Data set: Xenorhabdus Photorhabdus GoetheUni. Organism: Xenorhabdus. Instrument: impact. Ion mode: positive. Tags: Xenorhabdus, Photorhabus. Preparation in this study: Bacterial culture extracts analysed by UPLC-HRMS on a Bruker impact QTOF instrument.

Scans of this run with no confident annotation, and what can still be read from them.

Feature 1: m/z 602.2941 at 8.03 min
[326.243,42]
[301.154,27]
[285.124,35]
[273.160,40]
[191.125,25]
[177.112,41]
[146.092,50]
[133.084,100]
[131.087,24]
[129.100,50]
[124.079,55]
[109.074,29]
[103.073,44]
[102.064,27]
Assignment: C33H40N5O6+; most likely C33H39N5O6 as [M+H]+. No structure assigned. A better scan would help confirm this. Confidence 0.72.
Peaks:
  102.064 C3H8N3O+
  109.074 C6H9N2+
  273.160 C21H21+

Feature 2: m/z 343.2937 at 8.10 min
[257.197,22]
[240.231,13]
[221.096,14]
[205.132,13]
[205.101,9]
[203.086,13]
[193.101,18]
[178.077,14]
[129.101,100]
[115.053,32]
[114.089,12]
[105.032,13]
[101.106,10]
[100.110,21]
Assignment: Ion formula C19H39N2O3+; adduct and structure open. Class: Carboxylic acids and derivatives. A better scan would help confirm this. Confidence 0.93.
Peaks:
  100.110 C6H14N+
  101.106 C5H13N2+
  105.032 C7H5O+
  114.089 C6H12NO+
  115.053 C9H7+
  240.231 C15H30NO+

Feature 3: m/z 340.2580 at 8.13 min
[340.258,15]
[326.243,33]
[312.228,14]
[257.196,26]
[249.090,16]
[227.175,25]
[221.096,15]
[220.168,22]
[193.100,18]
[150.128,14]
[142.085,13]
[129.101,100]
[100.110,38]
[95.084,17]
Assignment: Losses from the precursor: C2H4 to 312.228. Low-mass fragments fit 100.110 C6H14N+. Candidate ion formulas, none certain: C18H34N3O3+ (74% of fragment height). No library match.
